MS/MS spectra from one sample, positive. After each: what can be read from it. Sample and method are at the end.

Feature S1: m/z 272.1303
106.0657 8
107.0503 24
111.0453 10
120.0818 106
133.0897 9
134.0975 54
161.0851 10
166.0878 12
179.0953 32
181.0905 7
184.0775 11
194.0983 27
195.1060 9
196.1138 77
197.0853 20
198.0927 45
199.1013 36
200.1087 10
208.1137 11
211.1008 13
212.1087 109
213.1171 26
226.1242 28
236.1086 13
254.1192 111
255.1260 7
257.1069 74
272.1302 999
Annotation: Composition C16H18NO3+; not identified further. A better scan would help confirm this. It comes off at 340 s.
Assigned peaks: 272.1302: C16H18NO3+ (precursor); 254.1192: C16H16NO2+ loss of H2O; 236.1086: C16H14NO+ loss of 2 H2O; 226.1242: C15H16NO+ loss of CH2O2; 212.1087: C14H14NO+ loss of C2H4O2; 208.1137: C15H14N+ loss of CH2O2 + H2O; 200.1087: C13H14NO+ loss of C3H4O2; 198.0927: C13H12NO+ loss of C3H6O2; 196.1138: C14H14N+ loss of C2H4O3; 194.0983: C14H12N+ loss of C2H6O3; 184.0775: C12H10NO+ loss of C4H8O2; 166.0878: C9H12NO2+; 134.0975: C9H12N+; 120.0818: C8H10N+; 111.0453: C6H7O2+; 107.0503: C7H7O+; 106.0657: C7H8N+

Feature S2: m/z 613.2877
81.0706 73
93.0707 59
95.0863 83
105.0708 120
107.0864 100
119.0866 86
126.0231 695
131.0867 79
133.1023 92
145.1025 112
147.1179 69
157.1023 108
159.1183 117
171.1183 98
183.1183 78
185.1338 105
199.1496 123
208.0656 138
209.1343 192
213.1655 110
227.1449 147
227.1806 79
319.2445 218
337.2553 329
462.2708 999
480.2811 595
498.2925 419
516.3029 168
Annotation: Tentatively 3-Sulfocholyltaurine, CC(CCC(=O)NCCS(=O)(=O)O)C1CCC2C3C(O)CC4CC(OS(=O)(=O)O)CCC4(C)C3CC(O)C12C or a related isomer (C26H45NO10S2, [M+NH4]+). Likely class: Steroids and steroid derivatives. It comes off at 340 s.
Chance of each structure for C26H45NO10S2 [M+NH4]+: 3-Sulfocholyltaurine, CC(CCC(=O)NCCS(=O)(=O)O)C1CCC2C3C(O)CC4CC(OS(=O)(=O)O)CCC4(C)C3CC(O)C12C (26%); CC(CCC(=O)NCCS(=O)(=O)O)C1CCC2C3C(OS(=O)(=O)O)CC4CC(O)CCC4(C)C3CC(O)C12C (16%); something else (58%)
Assigned peaks: 516.3029: C26H46NO7S+ loss of H3NO3S; 498.2925: C23H48NO6S2+; 227.1806: C17H23+; 227.1449: C16H19O+; 213.1655: C16H21+; 208.0656: C7H14NO4S+; 199.1496: C15H19+; 185.1338: C14H17+; 183.1183: C14H15+; 171.1183: C13H15+; 159.1183: C12H15+; 157.1023: C12H13+; 147.1179: C11H15+; 145.1025: C11H13+; 133.1023: C10H13+; 131.0867: C10H11+; 126.0231: C2H8NO3S+; 119.0866: C9H11+; 107.0864: C8H11+; 105.0708: C8H9+; 95.0863: C7H11+; 93.0707: C7H9+; 81.0706: C6H9+

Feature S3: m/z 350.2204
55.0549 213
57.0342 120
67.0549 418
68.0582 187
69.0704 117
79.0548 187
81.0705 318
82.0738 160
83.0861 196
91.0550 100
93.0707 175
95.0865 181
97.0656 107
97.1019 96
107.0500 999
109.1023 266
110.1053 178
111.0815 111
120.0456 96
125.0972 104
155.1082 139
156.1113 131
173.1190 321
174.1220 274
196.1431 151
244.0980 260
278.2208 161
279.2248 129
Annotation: Best ion formula, uncertain: C16H32NO7+. This spectrum alone may not be enough to confirm it. It comes off at 341 s.
Assigned peaks: 173.1190: C9H17O3+; 155.1082: C9H15O2+; 125.0972: C8H13O+; 120.0456: C7H6NO+; 111.0815: C7H11O+; 109.1023: C8H13+; 107.0500: C7H7O+; 97.1019: C7H13+; 97.0656: C6H9O+; 95.0865: C7H11+; 93.0707: C7H9+; 91.0550: C7H7+; 83.0861: C6H11+; 81.0705: C6H9+; 79.0548: C6H7+; 69.0704: C5H9+; 67.0549: C5H7+; 57.0342: C3H5O+; 55.0549: C4H7+

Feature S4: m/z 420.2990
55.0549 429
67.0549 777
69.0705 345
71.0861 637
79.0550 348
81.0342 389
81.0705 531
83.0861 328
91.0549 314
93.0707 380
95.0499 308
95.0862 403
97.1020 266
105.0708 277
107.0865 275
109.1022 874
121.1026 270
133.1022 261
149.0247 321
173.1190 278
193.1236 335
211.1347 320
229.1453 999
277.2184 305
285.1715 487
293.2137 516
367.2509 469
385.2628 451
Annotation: Ion C21H42NO7+, likely [M+NH4]+ of C21H38O7; structure open. A better scan would help confirm this. It comes off at 342 s.
Assigned peaks: 385.2628: C21H37O6+ loss of H2O + NH3; 367.2509: C21H35O5+ loss of 2 H2O + NH3; 293.2137: C18H29O3+; 277.2184: C18H29O2+; 229.1453: C12H21O4+; 211.1347: C12H19O3+; 193.1236: C12H17O2+; 173.1190: C9H17O3+; 149.0247: C8H5O3+; 133.1022: C10H13+; 121.1026: C9H13+; 109.1022: C8H13+; 107.0865: C8H11+; 105.0708: C8H9+; 97.1020: C7H13+; 95.0862: C7H11+; 95.0499: C6H7O+; 93.0707: C7H9+; 91.0549: C7H7+; 83.0861: C6H11+; 81.0705: C6H9+; 81.0342: C5H5O+; 79.0550: C6H7+; 71.0861: C5H11+; 69.0705: C5H9+; 67.0549: C5H7+; 55.0549: C4H7+

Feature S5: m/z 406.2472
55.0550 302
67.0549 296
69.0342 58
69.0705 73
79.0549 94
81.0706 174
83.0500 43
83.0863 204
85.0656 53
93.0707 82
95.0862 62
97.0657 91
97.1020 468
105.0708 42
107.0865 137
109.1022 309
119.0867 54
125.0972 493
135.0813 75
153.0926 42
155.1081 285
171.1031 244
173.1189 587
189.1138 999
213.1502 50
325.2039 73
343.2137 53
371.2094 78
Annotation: Ion C19H36NO8+, likely [M+NH4]+ of C19H32O8; structure open. A better scan would help confirm this. It comes off at 343 s.
Chance of each structure for C19H32O8 [M+NH4]+: 9-(8-carboxyoctanoyloxymethoxy)-9-oxononanoic acid, O=C(O)CCCCCCCC(=O)OCOC(=O)CCCCCCCC(=O)O (18%); O=C(O)CCCCCCCC(=O)OC(CCCCCCCC(=O)O)C(=O)O (in silico) (3%); something else (79%)
Assigned peaks: 371.2094: C19H31O7+ loss of H2O + NH3; 343.2137: C18H31O6+ loss of CH5NO2; 325.2039: C18H29O5+ loss of CH7NO3; 213.1502: C12H21O3+; 189.1138: C9H17O4+; 173.1189: C9H17O3+; 171.1031: C9H15O3+; 155.1081: C9H15O2+; 153.0926: C9H13O2+; 135.0813: C9H11O+; 125.0972: C8H13O+; 119.0867: C9H11+; 109.1022: C8H13+; 107.0865: C8H11+; 105.0708: C8H9+; 97.1020: C7H13+; 97.0657: C6H9O+; 95.0862: C7H11+; 93.0707: C7H9+; 85.0656: C5H9O+; 83.0863: C6H11+; 83.0500: C5H7O+; 81.0706: C6H9+; 79.0549: C6H7+; 69.0705: C5H9+; 69.0342: C4H5O+; 67.0549: C5H7+; 55.0550: C4H7+

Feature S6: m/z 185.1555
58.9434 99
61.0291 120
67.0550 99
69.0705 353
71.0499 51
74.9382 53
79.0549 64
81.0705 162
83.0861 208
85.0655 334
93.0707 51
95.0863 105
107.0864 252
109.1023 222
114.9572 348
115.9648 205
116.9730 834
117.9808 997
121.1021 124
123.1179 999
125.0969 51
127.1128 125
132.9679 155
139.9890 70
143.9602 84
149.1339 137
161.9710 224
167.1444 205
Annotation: Ion C11H21O2+, likely [M+H]+ of C11H20O2; structure open. It comes off at 345 s.
Assigned peaks: 167.1444: C11H19O+ loss of H2O; 149.1339: C11H17+ loss of 2 H2O; 127.1128: C8H15O+ loss of C3H6O; 125.0969: C8H13O+ loss of C3H8O; 123.1179: C9H15+ loss of C2H6O2; 121.1021: C9H13+ loss of C2H8O2; 109.1023: C8H13+ loss of C3H8O2; 107.0864: C8H11+ loss of C3H10O2; 95.0863: C7H11+ loss of C4H10O2; 93.0707: C7H9+ loss of C4H12O2; 85.0655: C5H9O+; 83.0861: C6H11+; 81.0705: C6H9+; 79.0549: C6H7+; 71.0499: C4H7O+; 69.0705: C5H9+; 67.0550: C5H7+; 61.0291: C2H5O2+

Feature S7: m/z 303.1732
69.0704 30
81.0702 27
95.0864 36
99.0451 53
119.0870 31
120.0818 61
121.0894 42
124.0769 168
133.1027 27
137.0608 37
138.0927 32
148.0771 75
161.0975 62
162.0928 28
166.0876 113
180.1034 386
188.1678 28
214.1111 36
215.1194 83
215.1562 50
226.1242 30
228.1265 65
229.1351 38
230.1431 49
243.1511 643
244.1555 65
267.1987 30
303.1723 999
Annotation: Tentatively CCC1=C(C)C(=O)NC1=Cc1[nH]c(C)c(CCC(=O)O)c1C or a related isomer (C17H22N2O3, [M+H]+). It comes off at 345 s.
Chance of each structure for C17H22N2O3 [M+H]+: CCC1=C(C)C(=O)NC1=Cc1[nH]c(C)c(CCC(=O)O)c1C (36%); CCC1=C(CC)C(=Cc2[nH]cc(CCC(=O)O)c2C)NC1=O (3%); something else (61%)
Assigned peaks: 303.1723: C17H23N2O3+ (precursor); 243.1511: C15H19N2O+ loss of C2H4O2; 229.1351: C14H17N2O+ loss of C3H6O2; 226.1242: C15H16NO+ loss of C2H7NO2; 215.1562: C14H19N2+ loss of C3H4O3; 215.1194: C13H15N2O+ loss of C4H8O2; 180.1034: C10H14NO2+; 166.0876: C9H12NO2+; 162.0928: C10H12NO+; 161.0975: C11H13O+; 148.0771: C9H10NO+; 138.0927: C8H12NO+; 137.0608: C8H9O2+; 133.1027: C10H13+; 124.0769: C7H10NO+; 120.0818: C8H10N+; 119.0870: C9H11+; 99.0451: C5H7O2+; 95.0864: C7H11+; 81.0702: C6H9+; 69.0704: C5H9+

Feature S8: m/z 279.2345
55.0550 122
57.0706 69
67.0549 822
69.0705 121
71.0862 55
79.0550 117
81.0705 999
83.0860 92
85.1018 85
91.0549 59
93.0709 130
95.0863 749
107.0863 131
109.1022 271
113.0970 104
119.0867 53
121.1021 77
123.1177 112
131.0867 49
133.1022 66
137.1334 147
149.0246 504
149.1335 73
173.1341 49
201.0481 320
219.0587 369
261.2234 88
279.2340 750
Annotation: Composition C18H31O2+; not identified further. Likely class: Fatty Acyls. A better scan would help confirm this. It comes off at 348 s.
Assigned peaks: 279.2340: C18H31O2+ (precursor); 261.2234: C18H29O+ loss of H2O; 149.1335: C11H17+; 137.1334: C10H17+; 133.1022: C10H13+; 131.0867: C10H11+; 123.1177: C9H15+; 121.1021: C9H13+; 119.0867: C9H11+; 113.0970: C7H13O+; 109.1022: C8H13+; 107.0863: C8H11+; 95.0863: C7H11+; 93.0709: C7H9+; 91.0549: C7H7+; 85.1018: C6H13+; 83.0860: C6H11+; 81.0705: C6H9+; 79.0550: C6H7+; 71.0862: C5H11+; 69.0705: C5H9+; 67.0549: C5H7+; 57.0706: C4H9+; 55.0550: C4H7+

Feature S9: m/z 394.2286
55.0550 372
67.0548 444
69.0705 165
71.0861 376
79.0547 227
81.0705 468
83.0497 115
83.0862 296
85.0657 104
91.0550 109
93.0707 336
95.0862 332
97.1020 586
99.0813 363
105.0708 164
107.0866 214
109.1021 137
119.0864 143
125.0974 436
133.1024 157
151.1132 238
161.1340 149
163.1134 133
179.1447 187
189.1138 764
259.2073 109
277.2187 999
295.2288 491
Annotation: Ion C18H36NO6S+, likely [M+NH4]+ of C18H32O6S; structure open. A better scan would help confirm this. It comes off at 348 s.
Assigned peaks: 295.2288: C18H31O3+ loss of H5NO3S; 277.2187: C15H33O2S+; 189.1138: C9H17O4+; 179.1447: C12H19O+; 163.1134: C11H15O+; 161.1340: C12H17+; 151.1132: C10H15O+; 133.1024: C10H13+; 125.0974: C8H13O+; 119.0864: C9H11+; 109.1021: C8H13+; 107.0866: C8H11+; 105.0708: C8H9+; 99.0813: C6H11O+; 97.1020: C7H13+; 95.0862: C7H11+; 93.0707: C7H9+; 91.0550: C7H7+; 85.0657: C5H9O+; 83.0862: C6H11+; 83.0497: C5H7O+; 81.0705: C6H9+; 79.0547: C6H7+; 71.0861: C5H11+; 69.0705: C5H9+; 67.0548: C5H7+; 55.0550: C4H7+

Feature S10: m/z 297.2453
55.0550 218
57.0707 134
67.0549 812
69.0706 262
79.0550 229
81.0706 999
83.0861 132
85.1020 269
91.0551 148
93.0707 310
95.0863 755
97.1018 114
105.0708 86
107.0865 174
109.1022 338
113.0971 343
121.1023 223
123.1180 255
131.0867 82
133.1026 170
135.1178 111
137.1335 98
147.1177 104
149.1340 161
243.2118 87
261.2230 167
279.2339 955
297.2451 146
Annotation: Composition C18H33O3+; not identified further. A better scan would help confirm this. It comes off at 349 s.
Assigned peaks: 297.2451: C18H33O3+ (precursor); 279.2339: C18H31O2+ loss of H2O; 261.2230: C18H29O+ loss of 2 H2O; 243.2118: C18H27+ loss of 3 H2O; 149.1340: C11H17+; 147.1177: C11H15+; 137.1335: C10H17+; 135.1178: C10H15+; 133.1026: C10H13+; 131.0867: C10H11+; 123.1180: C9H15+; 121.1023: C9H13+; 113.0971: C7H13O+; 109.1022: C8H13+; 107.0865: C8H11+; 105.0708: C8H9+; 97.1018: C7H13+; 95.0863: C7H11+; 93.0707: C7H9+; 91.0551: C7H7+; 85.1020: C6H13+; 83.0861: C6H11+; 81.0706: C6H9+; 79.0550: C6H7+; 69.0706: C5H9+; 67.0549: C5H7+; 57.0707: C4H9+; 55.0550: C4H7+

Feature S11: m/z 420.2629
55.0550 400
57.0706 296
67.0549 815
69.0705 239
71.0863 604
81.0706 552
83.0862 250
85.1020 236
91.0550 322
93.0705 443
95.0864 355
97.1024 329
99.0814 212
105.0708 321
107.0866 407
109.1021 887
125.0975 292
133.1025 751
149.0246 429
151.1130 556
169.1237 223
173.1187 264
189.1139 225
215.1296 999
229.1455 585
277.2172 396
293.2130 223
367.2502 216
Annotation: Ion C20H38NO8+, likely [M+NH4]+ of C20H34O8; structure open. A better scan would help confirm this. It comes off at 349 s.
Chance of each structure for C20H34O8 [M+NH4]+: 5S-HETE di-endoperoxide, CCCCCC(O)CCC1OOC(C=CC(O)CCCC(=O)O)C2CC1OO2 (11%); something else (89%)
Assigned peaks: 293.2130: C18H29O3+; 277.2172: C18H29O2+; 229.1455: C12H21O4+; 215.1296: C11H19O4+; 189.1139: C9H17O4+; 173.1187: C9H17O3+; 169.1237: C10H17O2+; 151.1130: C10H15O+; 149.0246: C8H5O3+; 133.1025: C10H13+; 125.0975: C8H13O+; 109.1021: C8H13+; 107.0866: C8H11+; 105.0708: C8H9+; 99.0814: C6H11O+; 97.1024: C7H13+; 95.0864: C7H11+; 93.0705: C7H9+; 91.0550: C7H7+; 85.1020: C6H13+; 83.0862: C6H11+; 81.0706: C6H9+; 71.0863: C5H11+; 69.0705: C5H9+; 67.0549: C5H7+; 57.0706: C4H9+; 55.0550: C4H7+

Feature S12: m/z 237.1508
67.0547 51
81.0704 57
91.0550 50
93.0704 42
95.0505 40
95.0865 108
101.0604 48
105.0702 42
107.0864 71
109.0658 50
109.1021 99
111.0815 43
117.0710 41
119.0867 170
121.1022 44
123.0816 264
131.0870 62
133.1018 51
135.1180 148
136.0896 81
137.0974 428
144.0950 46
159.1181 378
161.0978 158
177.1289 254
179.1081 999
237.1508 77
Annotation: Ion C14H21O3+, likely [M+H]+ of C14H20O3; structure open. A better scan would help confirm this. It comes off at 349 s.
Chance of each structure for C14H20O3 [M+H]+: CC(=O)C=C(C)C12OOC(C=C1C)CC2(C)C (35%); CC(=O)C=C(C)C12OC1(C)C1OC1CC2(C)C (6%); CC(=O)C=CC12OC1(C)C1(CCC2(C)C)CO1 (5%); something else (54%)
Assigned peaks: 237.1508: C14H21O3+ (precursor); 179.1081: C11H15O2+ loss of C3H6O; 177.1289: C12H17O+ loss of C2H4O2; 161.0978: C11H13O+ loss of C3H8O2; 159.1181: C12H15+ loss of C2H6O3; 137.0974: C9H13O+; 135.1180: C10H15+; 133.1018: C10H13+; 131.0870: C10H11+; 123.0816: C8H11O+; 121.1022: C9H13+; 119.0867: C9H11+; 117.0710: C9H9+; 111.0815: C7H11O+; 109.1021: C8H13+; 109.0658: C7H9O+; 107.0864: C8H11+; 105.0702: C8H9+; 101.0604: C5H9O2+; 95.0865: C7H11+; 95.0505: C6H7O+; 93.0704: C7H9+; 91.0550: C7H7+; 81.0704: C6H9+; 67.0547: C5H7+

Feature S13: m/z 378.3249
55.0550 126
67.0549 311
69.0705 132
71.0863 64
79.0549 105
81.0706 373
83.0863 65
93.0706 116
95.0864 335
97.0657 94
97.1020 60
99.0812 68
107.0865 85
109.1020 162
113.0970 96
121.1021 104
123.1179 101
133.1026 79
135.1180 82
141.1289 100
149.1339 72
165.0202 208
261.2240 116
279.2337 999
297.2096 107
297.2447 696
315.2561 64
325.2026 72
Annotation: Ion C20H44NO5+, likely [M+NH4]+ of C20H40O5; structure open. It comes off at 350 s.
Assigned peaks: 315.2561: C18H35O4+ loss of C2H9NO; 297.2447: C18H33O3+ loss of C2H11NO2; 279.2337: C18H31O2+ loss of C2H13NO3; 261.2240: C18H29O+; 149.1339: C11H17+; 141.1289: C9H17O+; 135.1180: C10H15+; 133.1026: C10H13+; 123.1179: C9H15+; 121.1021: C9H13+; 113.0970: C7H13O+; 109.1020: C8H13+; 107.0865: C8H11+; 99.0812: C6H11O+; 97.1020: C7H13+; 97.0657: C6H9O+; 95.0864: C7H11+; 93.0706: C7H9+; 83.0863: C6H11+; 81.0706: C6H9+; 79.0549: C6H7+; 71.0863: C5H11+; 69.0705: C5H9+; 67.0549: C5H7+; 55.0550: C4H7+

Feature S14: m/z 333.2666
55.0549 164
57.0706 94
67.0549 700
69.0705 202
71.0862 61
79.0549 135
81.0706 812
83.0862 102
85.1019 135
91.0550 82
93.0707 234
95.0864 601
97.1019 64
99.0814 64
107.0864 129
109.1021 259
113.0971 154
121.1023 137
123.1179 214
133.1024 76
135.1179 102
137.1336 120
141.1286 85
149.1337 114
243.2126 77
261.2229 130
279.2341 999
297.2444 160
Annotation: Best ion formula, uncertain: C18H37O5+. This ion alone may not settle the call. It comes off at 351 s.
Assigned peaks: 297.2444: C18H33O3+ loss of 2 H2O; 279.2341: C18H31O2+ loss of 3 H2O; 261.2229: C18H29O+ loss of H8O4; 243.2126: C18H27+ loss of H10O5; 149.1337: C11H17+; 141.1286: C9H17O+; 137.1336: C10H17+; 135.1179: C10H15+; 133.1024: C10H13+; 123.1179: C9H15+; 121.1023: C9H13+; 113.0971: C7H13O+; 109.1021: C8H13+; 107.0864: C8H11+; 99.0814: C6H11O+; 97.1019: C7H13+; 95.0864: C7H11+; 93.0707: C7H9+; 91.0550: C7H7+; 85.1019: C6H13+; 83.0862: C6H11+; 81.0706: C6H9+; 79.0549: C6H7+; 71.0862: C5H11+; 69.0705: C5H9+; 67.0549: C5H7+; 57.0706: C4H9+; 55.0549: C4H7+

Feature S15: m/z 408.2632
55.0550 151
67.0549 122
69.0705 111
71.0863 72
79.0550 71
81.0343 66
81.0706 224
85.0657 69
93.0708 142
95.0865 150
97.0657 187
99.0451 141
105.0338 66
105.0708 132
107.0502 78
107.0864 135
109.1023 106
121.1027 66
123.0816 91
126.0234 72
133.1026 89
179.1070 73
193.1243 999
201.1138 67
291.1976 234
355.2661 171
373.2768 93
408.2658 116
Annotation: Best ion formula, uncertain: C19H38NO8+. This ion alone may not settle the call. It comes off at 351 s.
Assigned peaks: 408.2658: C19H38NO8+ (precursor); 291.1976: C18H27O3+; 201.1138: C10H17O4+; 193.1243: C12H17O2+; 179.1070: C11H15O2+; 133.1026: C10H13+; 123.0816: C8H11O+; 121.1027: C9H13+; 109.1023: C8H13+; 107.0864: C8H11+; 107.0502: C7H7O+; 105.0708: C8H9+; 105.0338: C7H5O+; 99.0451: C5H7O2+; 97.0657: C6H9O+; 95.0865: C7H11+; 93.0708: C7H9+; 85.0657: C5H9O+; 81.0706: C6H9+; 81.0343: C5H5O+; 79.0550: C6H7+; 71.0863: C5H11+; 69.0705: C5H9+; 67.0549: C5H7+; 55.0550: C4H7+

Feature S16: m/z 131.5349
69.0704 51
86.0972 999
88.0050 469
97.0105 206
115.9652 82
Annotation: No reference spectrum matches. Formula: undetermined. It comes off at 352 s.

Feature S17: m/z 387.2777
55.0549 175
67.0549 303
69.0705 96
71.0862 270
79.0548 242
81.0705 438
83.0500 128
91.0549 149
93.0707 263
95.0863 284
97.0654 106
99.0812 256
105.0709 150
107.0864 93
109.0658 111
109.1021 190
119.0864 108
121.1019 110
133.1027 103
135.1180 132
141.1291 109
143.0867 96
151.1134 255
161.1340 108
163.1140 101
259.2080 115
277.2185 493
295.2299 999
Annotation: Composition C21H39O6+; not identified further. A better scan would help confirm this. It comes off at 353 s.
Assigned peaks: 295.2299: C18H31O3+ loss of C3H8O3; 277.2185: C18H29O2+; 259.2080: C18H27O+; 163.1140: C11H15O+; 161.1340: C12H17+; 151.1134: C10H15O+; 143.0867: C11H11+; 141.1291: C9H17O+; 135.1180: C10H15+; 133.1027: C10H13+; 121.1019: C9H13+; 119.0864: C9H11+; 109.1021: C8H13+; 109.0658: C7H9O+; 107.0864: C8H11+; 105.0709: C8H9+; 99.0812: C6H11O+; 97.0654: C6H9O+; 95.0863: C7H11+; 93.0707: C7H9+; 91.0549: C7H7+; 83.0500: C5H7O+; 81.0705: C6H9+; 79.0548: C6H7+; 71.0862: C5H11+; 69.0705: C5H9+; 67.0549: C5H7+; 55.0549: C4H7+

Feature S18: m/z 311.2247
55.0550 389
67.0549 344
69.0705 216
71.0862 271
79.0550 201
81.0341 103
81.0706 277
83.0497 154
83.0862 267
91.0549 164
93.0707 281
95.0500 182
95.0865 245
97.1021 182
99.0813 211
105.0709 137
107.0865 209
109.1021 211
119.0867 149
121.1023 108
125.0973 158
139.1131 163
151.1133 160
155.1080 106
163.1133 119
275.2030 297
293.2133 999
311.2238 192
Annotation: Composition C18H31O4+; not identified further. A better scan would help confirm this. It comes off at 357 s.
Assigned peaks: 311.2238: C18H31O4+ (precursor); 293.2133: C18H29O3+ loss of H2O; 275.2030: C18H27O2+ loss of 2 H2O; 163.1133: C11H15O+; 155.1080: C9H15O2+; 151.1133: C10H15O+; 139.1131: C9H15O+; 125.0973: C8H13O+; 121.1023: C9H13+; 119.0867: C9H11+; 109.1021: C8H13+; 107.0865: C8H11+; 105.0709: C8H9+; 99.0813: C6H11O+; 97.1021: C7H13+; 95.0865: C7H11+; 95.0500: C6H7O+; 93.0707: C7H9+; 91.0549: C7H7+; 83.0862: C6H11+; 83.0497: C5H7O+; 81.0706: C6H9+; 81.0341: C5H5O+; 79.0550: C6H7+; 71.0862: C5H11+; 69.0705: C5H9+; 67.0549: C5H7+; 55.0550: C4H7+

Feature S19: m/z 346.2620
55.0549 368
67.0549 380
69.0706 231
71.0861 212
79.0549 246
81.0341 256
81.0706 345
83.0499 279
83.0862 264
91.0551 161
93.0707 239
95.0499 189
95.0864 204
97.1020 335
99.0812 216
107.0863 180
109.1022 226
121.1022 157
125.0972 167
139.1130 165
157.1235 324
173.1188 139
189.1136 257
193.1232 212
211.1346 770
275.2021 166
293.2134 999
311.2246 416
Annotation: Ion C18H36NO5+, likely [M+NH4]+ of C18H32O5; structure open. A better scan would help confirm this. It comes off at 358 s.
Assigned peaks: 311.2246: C18H31O4+ loss of H2O + NH3; 293.2134: C18H29O3+ loss of 2 H2O + NH3; 275.2021: C18H27O2+ loss of H9NO3; 189.1136: C9H17O4+; 173.1188: C9H17O3+; 157.1235: C9H17O2+; 139.1130: C9H15O+; 125.0972: C8H13O+; 121.1022: C9H13+; 109.1022: C8H13+; 107.0863: C8H11+; 99.0812: C6H11O+; 97.1020: C7H13+; 95.0864: C7H11+; 95.0499: C6H7O+; 93.0707: C7H9+; 91.0551: C7H7+; 83.0862: C6H11+; 83.0499: C5H7O+; 81.0706: C6H9+; 81.0341: C5H5O+; 79.0549: C6H7+; 71.0861: C5H11+; 69.0706: C5H9+; 67.0549: C5H7+; 55.0549: C4H7+

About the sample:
Organism: Mus musculus
Acquired on: Q Exactive
Project: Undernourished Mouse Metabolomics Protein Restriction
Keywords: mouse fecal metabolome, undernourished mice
